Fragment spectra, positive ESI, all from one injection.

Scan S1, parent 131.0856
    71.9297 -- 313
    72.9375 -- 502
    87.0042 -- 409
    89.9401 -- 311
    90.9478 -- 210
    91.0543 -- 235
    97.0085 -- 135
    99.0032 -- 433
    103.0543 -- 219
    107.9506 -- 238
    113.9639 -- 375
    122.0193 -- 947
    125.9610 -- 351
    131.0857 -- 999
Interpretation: Precursor loses C2H4 to 103.0543. Low-mass fragments fit 103.0543 C8H7+, 91.0543 C7H7+. No formula scored well. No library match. RT 3.7 min.

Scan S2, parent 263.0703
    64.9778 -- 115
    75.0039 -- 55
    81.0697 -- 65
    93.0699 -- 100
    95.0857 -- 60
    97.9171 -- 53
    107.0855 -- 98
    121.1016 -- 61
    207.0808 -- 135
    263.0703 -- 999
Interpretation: Best ion formula, uncertain: C17H11O3+. This scan alone may not settle the call. RT 3.7 min.

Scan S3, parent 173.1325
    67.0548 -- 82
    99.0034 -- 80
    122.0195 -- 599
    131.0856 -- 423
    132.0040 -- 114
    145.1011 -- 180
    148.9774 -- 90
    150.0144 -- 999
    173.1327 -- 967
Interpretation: Ion formula C13H17+; adduct and structure open. Some main peaks are unassigned, so the spectrum may be mixed. RT 3.7 min.

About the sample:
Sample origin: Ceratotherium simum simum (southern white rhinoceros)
Mass spectrometer: Q Exactive
Material: feces
Setting: zoo
Health: healthy
Extract: methanol-water (1:1)
Method: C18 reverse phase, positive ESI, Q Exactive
Sex: female
Latitude and longitude as deposited: 32.88 N, 117.23 W
Dataset: SD Zoo - Rhino fecal samples 2019
Tags: Rhino, fecal
